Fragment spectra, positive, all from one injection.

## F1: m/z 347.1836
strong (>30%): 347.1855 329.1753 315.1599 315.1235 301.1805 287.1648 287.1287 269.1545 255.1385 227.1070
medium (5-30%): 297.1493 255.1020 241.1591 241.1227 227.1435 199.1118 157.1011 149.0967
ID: Composition C20H27O5+; not identified further. This scan alone may not settle the call. Eluted at 5.0 min.
Peaks:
- 347.1855 C20H27O5+ precursor
- 329.1753 C20H25O4+ (loss of H2O)
- 315.1599 C19H23O4+ (loss of CH4O)
- 301.1805 C19H25O3+ (loss of CH2O2)
- 297.1493 C19H21O3+ (loss of CH6O2)
- 287.1648 C18H23O3+ (loss of C2H4O2)
- 287.1287 C17H19O4+ (loss of C3H8O)
- 269.1545 C18H21O2+ (loss of C2H6O3)
- 255.1385 C17H19O2+ (loss of C3H8O3)
- 241.1591 C17H21O+
- 241.1227 C16H17O2+
- 227.1435 C16H19O+
- 227.1070 C15H15O2+
- 199.1118 C14H15O+
- 157.1011 C12H13+
- 149.0967 C10H13O+

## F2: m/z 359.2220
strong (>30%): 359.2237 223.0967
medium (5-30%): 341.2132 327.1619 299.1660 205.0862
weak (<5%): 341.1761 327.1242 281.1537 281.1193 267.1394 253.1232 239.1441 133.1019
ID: Tentative composition C22H31O4+. This scan alone may not settle the call. Eluted at 5.0 min.
Peaks:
- 359.2237 C22H31O4+ precursor
- 341.2132 C22H29O3+ (loss of H2O)
- 299.1660 C19H23O3+ (loss of C3H8O)
- 281.1537 C19H21O2+ (loss of C3H10O2)
- 239.1441 C17H19O+
- 223.0967 C12H15O4+
- 205.0862 C12H13O3+
- 133.1019 C10H13+

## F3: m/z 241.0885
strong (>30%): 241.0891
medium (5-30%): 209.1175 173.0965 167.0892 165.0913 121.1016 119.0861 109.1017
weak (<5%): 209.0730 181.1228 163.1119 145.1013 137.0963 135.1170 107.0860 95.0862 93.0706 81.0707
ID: Ranked ion formulas (unconfirmed): C12H17O3S+ 0.58. Under C12H17O3S+: fragment formulas: 209.1175 C12H17O3+, 181.1228 C11H17O2+, 173.0965 C12H13O+, 167.0892 C10H15S+, 165.0913 C10H13O2+, 163.1119 C11H15O+, 145.1013 C11H13+, 137.0963 C9H13O+, 135.1170 C10H15+, 121.1016 C9H13+, 119.0861 C9H11+, 109.1017 C8H13+, 107.0860 C8H11+, 95.0862 C7H11+, 93.0706 C7H9+, 81.0707 C6H9+. Losses from the precursor: C2H2O3 to 167.0892. Eluted at 5.0 min.

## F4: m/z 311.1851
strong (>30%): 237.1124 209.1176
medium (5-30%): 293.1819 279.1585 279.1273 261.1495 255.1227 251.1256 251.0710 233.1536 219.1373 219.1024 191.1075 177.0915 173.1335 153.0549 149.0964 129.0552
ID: Likely formula C17H26O5 ([M+H]+, ion C17H27O5+). Eluted at 5.1 min.
Peaks:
- 261.1495 C16H21O3+ (loss of CH6O2)
- 255.1227 C13H19O5+ (loss of C4H8)
- 237.1124 C13H17O4+ (loss of C4H10O)
- 233.1536 C15H21O2+ (loss of C2H6O3)
- 209.1176 C12H17O3+
- 191.1075 C12H15O2+
- 177.0915 C11H13O2+
- 173.1335 C13H17+
- 153.0549 C8H9O3+
- 149.0964 C10H13O+
- 129.0552 C6H9O3+

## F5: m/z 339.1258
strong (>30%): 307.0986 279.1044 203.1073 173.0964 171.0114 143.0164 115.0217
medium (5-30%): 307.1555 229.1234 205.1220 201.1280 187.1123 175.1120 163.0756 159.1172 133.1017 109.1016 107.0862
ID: Losses from the precursor: C2H4O2 to 279.1044. Small ions: 159.1172 C12H15+, 133.1017 C10H13+, 109.1016 C8H13+, 107.0862 C8H11+. Eluted at 5.1 min.

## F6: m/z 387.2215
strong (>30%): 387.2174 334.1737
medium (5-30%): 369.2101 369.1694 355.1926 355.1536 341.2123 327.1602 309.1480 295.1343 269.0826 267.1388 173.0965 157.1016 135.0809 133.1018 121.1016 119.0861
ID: Likely formula C19H28O7 ([M+NH4]+, ion C19H32NO7+). The selected precursor is its M+1 isotope peak. Eluted at 5.1 min.

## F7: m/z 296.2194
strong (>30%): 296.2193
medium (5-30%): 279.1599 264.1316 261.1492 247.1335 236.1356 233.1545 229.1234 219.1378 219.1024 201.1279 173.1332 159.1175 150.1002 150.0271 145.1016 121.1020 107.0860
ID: No annotation. Eluted at 5.1 min.

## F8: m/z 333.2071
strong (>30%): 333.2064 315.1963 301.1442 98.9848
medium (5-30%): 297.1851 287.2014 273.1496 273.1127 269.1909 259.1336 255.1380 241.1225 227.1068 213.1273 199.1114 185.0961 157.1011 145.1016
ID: Composition C20H29O4+; not identified further. Eluted at 5.1 min.
Peaks:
- 333.2064 C20H29O4+ precursor
- 315.1963 C20H27O3+ (loss of H2O)
- 297.1851 C20H25O2+ (loss of 2 H2O)
- 287.2014 C19H27O2+ (loss of CH2O2)
- 273.1496 C17H21O3+ (loss of C3H8O)
- 269.1909 C19H25O+ (loss of CH2O2 + H2O)
- 259.1336 C16H19O3+ (loss of C4H10O)
- 255.1380 C17H19O2+ (loss of C3H10O2)
- 185.0961 C13H13O+
- 157.1011 C12H13+
- 145.1016 C11H13+

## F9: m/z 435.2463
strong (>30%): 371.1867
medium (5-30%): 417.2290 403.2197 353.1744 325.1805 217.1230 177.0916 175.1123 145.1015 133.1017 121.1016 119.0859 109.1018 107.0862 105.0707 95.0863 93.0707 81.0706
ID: Small ions: 145.1015 C11H13+, 133.1017 C10H13+, 121.1016 C9H13+, 119.0859 C9H11+, 109.1018 C8H13+, 107.0862 C8H11+, 105.0707 C8H9+, 95.0863 C7H11+, 93.0707 C7H9+, 81.0706 C6H9+. Eluted at 5.1 min.

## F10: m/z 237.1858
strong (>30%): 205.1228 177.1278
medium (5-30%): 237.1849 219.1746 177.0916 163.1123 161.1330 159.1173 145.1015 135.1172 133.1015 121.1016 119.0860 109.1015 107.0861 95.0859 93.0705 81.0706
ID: Composition C15H25O2+; not identified further. Eluted at 5.1 min.
Peaks:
- 237.1849 C15H25O2+ precursor
- 219.1746 C15H23O+ (loss of H2O)
- 177.1278 C12H17O+ (loss of C3H8O)
- 163.1123 C11H15O+ (loss of C4H10O)
- 161.1330 C12H17+ (loss of C3H8O2)
- 159.1173 C12H15+ (loss of C3H10O2)
- 135.1172 C10H15+
- 133.1015 C10H13+
- 121.1016 C9H13+
- 119.0860 C9H11+
- 109.1015 C8H13+
- 107.0861 C8H11+
- 95.0859 C7H11+
- 93.0705 C7H9+
- 81.0706 C6H9+

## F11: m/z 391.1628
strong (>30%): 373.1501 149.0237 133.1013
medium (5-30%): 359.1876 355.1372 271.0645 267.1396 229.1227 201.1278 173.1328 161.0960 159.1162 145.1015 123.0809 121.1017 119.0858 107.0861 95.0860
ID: Likely formula C20H29ClO4 ([M+Na]+, ion C20H29ClNaO4+). This scan alone may not settle the call. Eluted at 5.2 min.
Peaks:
- 229.1227 C15H17O2+
- 201.1278 C14H17O+
- 173.1328 C13H17+
- 161.0960 C11H13O+
- 149.0237 C8H5O3+
- 145.1015 C11H13+
- 133.1013 C10H13+
- 123.0809 C8H11O+
- 121.1017 C9H13+
- 119.0858 C9H11+
- 107.0861 C8H11+
- 95.0860 C7H11+

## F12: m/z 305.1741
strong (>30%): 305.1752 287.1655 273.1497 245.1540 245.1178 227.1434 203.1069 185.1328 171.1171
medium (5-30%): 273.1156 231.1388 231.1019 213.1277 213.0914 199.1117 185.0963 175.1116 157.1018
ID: Tentative composition C16H26NaO4+. This ion alone may not settle the call. Eluted at 5.2 min.
Peaks:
- 305.1752 C16H26NaO4+ precursor
- 245.1540 C16H21O2+ (loss of H5NaO2)
- 231.1388 C15H19O2+ (loss of CH7NaO2)
- 227.1434 C16H19O+ (loss of H7NaO3)
- 213.1277 C15H17O+ (loss of CH9NaO3)
- 203.1069 C13H15O2+
- 199.1117 C14H15O+
- 185.1328 C14H17+
- 185.0963 C13H13O+
- 175.1116 C12H15O+
- 171.1171 C13H15+
- 157.1018 C12H13+

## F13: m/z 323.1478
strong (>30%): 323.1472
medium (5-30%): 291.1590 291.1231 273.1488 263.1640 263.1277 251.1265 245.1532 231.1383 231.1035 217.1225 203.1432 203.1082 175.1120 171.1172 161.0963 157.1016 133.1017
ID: Tentative composition C15H24NaO6+. This scan alone may not settle the call. Eluted at 5.2 min.
Peaks:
- 323.1472 C15H24NaO6+ precursor
- 291.1231 C14H20NaO5+ (loss of CH4O)
- 263.1277 C13H20NaO4+ (loss of C2H4O2)
- 251.1265 C12H20NaO4+ (loss of C3H4O2)
- 245.1532 C14H22NaO2+ (loss of CH2O4)
- 231.1383 C15H19O2+ (loss of H5NaO4)
- 231.1035 C14H15O3+ (loss of CH9NaO3)
- 217.1225 C14H17O2+
- 203.1432 C14H19O+
- 203.1082 C13H15O2+
- 175.1120 C12H15O+
- 171.1172 C13H15+
- 161.0963 C11H13O+
- 157.1016 C12H13+
- 133.1017 C10H13+

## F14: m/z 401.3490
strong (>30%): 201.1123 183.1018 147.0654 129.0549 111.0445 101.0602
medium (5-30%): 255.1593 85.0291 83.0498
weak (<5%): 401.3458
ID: Ranked ion formulas (unconfirmed): C21H45N4O3+ 0.20. Small ions: 101.0602 C5H9O2+, 85.0291 C4H5O2+, 83.0498 C5H7O+. Eluted at 5.2 min.

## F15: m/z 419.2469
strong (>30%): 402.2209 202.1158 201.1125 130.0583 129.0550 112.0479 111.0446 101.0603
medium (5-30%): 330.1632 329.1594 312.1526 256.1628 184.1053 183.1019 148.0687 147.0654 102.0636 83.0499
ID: Probably not a sample metabolite as such: magnesium adduct ion, MgC17H37N3O7+. Eluted at 5.3 min.

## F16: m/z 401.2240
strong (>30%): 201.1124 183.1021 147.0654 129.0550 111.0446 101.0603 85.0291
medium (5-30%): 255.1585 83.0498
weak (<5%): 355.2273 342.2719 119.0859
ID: Small ions: 111.0446 C6H7O2+, 101.0603 C5H9O2+, 85.0291 C4H5O2+, 83.0498 C5H7O+. Eluted at 5.3 min.

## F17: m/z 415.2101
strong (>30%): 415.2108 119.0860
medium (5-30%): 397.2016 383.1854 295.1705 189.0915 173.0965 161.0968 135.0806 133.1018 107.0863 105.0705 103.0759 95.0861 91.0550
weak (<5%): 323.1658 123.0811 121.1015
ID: [M+Na]+ of C22H32O6, probably CC(=O)OC1(C)C(OC(=O)C2(C)OC2C)CCC2(C)CC(=O)C(=C(C)C)CC21. Eluted at 5.3 min.
Peaks:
- 415.2108 C22H32NaO6+ precursor
- 397.2016 C22H30NaO5+ (loss of H2O)
- 383.1854 C21H28NaO5+ (loss of CH4O)
- 323.1658 C21H23O3+ (loss of CH9NaO3)
- 295.1705 C20H23O2+
- 189.0915 C12H13O2+
- 173.0965 C12H13O+
- 161.0968 C11H13O+
- 135.0806 C9H11O+
- 133.1018 C10H13+
- 123.0811 C8H11O+
- 121.1015 C9H13+
- 119.0860 C9H11+
- 107.0863 C8H11+
- 105.0705 C8H9+
- 103.0759 C5H11O2+
- 95.0861 C7H11+
- 91.0550 C7H7+
Candidates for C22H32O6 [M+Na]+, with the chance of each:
- CC(=O)OC1(C)C(OC(=O)C2(C)OC2C)CCC2(C)CC(=O)C(=C(C)C)CC21 (0.79)
- none of these (0.21)

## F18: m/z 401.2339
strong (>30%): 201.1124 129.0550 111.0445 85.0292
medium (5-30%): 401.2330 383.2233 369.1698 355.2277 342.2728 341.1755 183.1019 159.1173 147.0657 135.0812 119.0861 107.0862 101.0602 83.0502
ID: Likely formula C24H32O5 ([M+H]+, ion C24H33O5+). Eluted at 5.3 min.
Peaks:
- 401.2330 C24H33O5+ precursor
- 383.2233 C24H31O4+ (loss of H2O)
- 355.2277 C23H31O3+ (loss of CH2O2)
- 341.1755 C21H25O4+ (loss of C3H8O)
- 201.1124 C10H17O4+
- 183.1019 C10H15O3+
- 159.1173 C12H15+
- 147.0657 C6H11O4+
- 135.0812 C9H11O+
- 129.0550 C6H9O3+
- 119.0861 C9H11+
- 111.0445 C6H7O2+
- 107.0862 C8H11+
- 101.0602 C5H9O2+
- 85.0292 C4H5O2+
- 83.0502 C5H7O+

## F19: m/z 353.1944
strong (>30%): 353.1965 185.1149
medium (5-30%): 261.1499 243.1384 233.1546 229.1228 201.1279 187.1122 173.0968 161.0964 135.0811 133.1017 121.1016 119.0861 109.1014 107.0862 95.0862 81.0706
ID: Likely formula C19H28O6 ([M+H]+, ion C19H29O6+). Eluted at 5.3 min.
Peaks:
- 353.1965 C19H29O6+ precursor
- 261.1499 C16H21O3+ (loss of C3H8O3)
- 243.1384 C16H19O2+
- 233.1546 C15H21O2+
- 201.1279 C14H17O+
- 187.1122 C13H15O+
- 173.0968 C12H13O+
- 161.0964 C11H13O+
- 135.0811 C9H11O+
- 133.1017 C10H13+
- 121.1016 C9H13+
- 119.0861 C9H11+
- 109.1014 C8H13+
- 107.0862 C8H11+
- 95.0862 C7H11+
- 81.0706 C6H9+

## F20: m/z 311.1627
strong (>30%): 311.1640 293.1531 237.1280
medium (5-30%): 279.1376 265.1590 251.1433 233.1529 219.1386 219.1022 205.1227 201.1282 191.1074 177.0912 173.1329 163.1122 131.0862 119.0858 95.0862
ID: Tentative composition C20H23O3+. This scan alone may not settle the call. Eluted at 5.4 min.
Peaks:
- 311.1640 C20H23O3+ precursor
- 265.1590 C19H21O+ (loss of CH2O2)
- 251.1433 C18H19O+ (loss of C2H4O2)
- 237.1280 C17H17O+ (loss of C3H6O2)
- 219.1386 C14H19O2+ (loss of C6H4O)
- 219.1022 C13H15O3+ (loss of C7H8)
- 205.1227 C13H17O2+
- 201.1282 C14H17O+
- 191.1074 C12H15O2+
- 177.0912 C11H13O2+
- 173.1329 C13H17+
- 163.1122 C11H15O+
- 131.0862 C10H11+
- 119.0858 C9H11+
- 95.0862 C7H11+

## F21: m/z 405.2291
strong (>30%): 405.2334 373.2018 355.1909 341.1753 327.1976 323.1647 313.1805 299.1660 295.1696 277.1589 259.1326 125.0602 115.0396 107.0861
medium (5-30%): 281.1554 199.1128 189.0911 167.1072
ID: Ranked ion formulas (unconfirmed): C23H33O6+ 0.15. Small ions: 115.0396 C5H7O3+, 107.0861 C8H11+. Eluted at 5.4 min.

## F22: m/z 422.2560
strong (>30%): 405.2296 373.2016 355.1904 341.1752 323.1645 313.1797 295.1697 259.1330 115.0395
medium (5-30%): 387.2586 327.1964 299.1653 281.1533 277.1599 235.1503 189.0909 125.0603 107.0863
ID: Ranked ion formulas (unconfirmed): C23H36NO6+ 0.17. Losses from the precursor: NH3 to 405.2296. Small ions: 125.0603 C7H9O2+, 115.0395 C5H7O3+, 107.0863 C8H11+. Eluted at 5.4 min.

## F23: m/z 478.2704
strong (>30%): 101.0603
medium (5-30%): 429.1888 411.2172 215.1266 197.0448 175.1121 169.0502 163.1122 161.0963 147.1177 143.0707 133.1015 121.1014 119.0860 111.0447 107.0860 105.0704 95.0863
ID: Ranked ion formulas (unconfirmed): C28H36N3O4+ 0.24. Small ions: 147.1177 C11H15+, 133.1015 C10H13+, 121.1014 C9H13+, 119.0860 C9H11+, 111.0447 C6H7O2+, 107.0860 C8H11+, 105.0704 C8H9+, 101.0603 C5H9O2+, 95.0863 C7H11+. Eluted at 5.4 min.

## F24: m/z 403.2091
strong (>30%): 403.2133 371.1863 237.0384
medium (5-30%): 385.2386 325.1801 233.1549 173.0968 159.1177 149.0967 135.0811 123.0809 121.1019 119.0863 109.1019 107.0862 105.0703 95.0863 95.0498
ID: Tentative composition C21H32NaO6+. Eluted at 5.4 min.
Peaks:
- 403.2133 C21H32NaO6+ precursor
- 371.1863 C20H28NaO5+ (loss of CH4O)
- 237.0384 C9H10NaO6+
- 233.1549 C15H21O2+
- 173.0968 C12H13O+
- 159.1177 C12H15+
- 149.0967 C10H13O+
- 135.0811 C9H11O+
- 123.0809 C8H11O+
- 121.1019 C9H13+
- 119.0863 C9H11+
- 109.1019 C8H13+
- 107.0862 C8H11+
- 105.0703 C8H9+
- 95.0863 C7H11+
- 95.0498 C6H7O+

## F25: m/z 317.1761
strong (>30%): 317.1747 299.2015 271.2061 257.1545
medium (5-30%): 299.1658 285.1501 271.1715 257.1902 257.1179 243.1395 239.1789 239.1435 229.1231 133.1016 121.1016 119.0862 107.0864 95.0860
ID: Tentative composition C19H25O4+. Eluted at 5.4 min.
Peaks:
- 317.1747 C19H25O4+ precursor
- 299.1658 C19H23O3+ (loss of H2O)
- 285.1501 C18H21O3+ (loss of CH4O)
- 271.1715 C18H23O2+ (loss of CH2O2)
- 257.1545 C17H21O2+ (loss of C2H4O2)
- 257.1179 C16H17O3+ (loss of C3H8O)
- 243.1395 C16H19O2+ (loss of C3H6O2)
- 239.1435 C17H19O+ (loss of C2H6O3)
- 229.1231 C15H17O2+ (loss of C4H8O2)
- 133.1016 C10H13+
- 121.1016 C9H13+
- 119.0862 C9H11+
- 107.0864 C8H11+
- 95.0860 C7H11+

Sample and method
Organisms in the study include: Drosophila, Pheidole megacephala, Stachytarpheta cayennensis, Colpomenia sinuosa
Instrument: Q Exactive
Preparation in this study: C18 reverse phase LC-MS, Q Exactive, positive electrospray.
Sample: latitude and longitude as deposited: 21.63 N, 158.04 W; extract: methanol (100%); method: C18 reverse phase, positive mode, Q Exactive; material: seawater dissolved organic matter
Study: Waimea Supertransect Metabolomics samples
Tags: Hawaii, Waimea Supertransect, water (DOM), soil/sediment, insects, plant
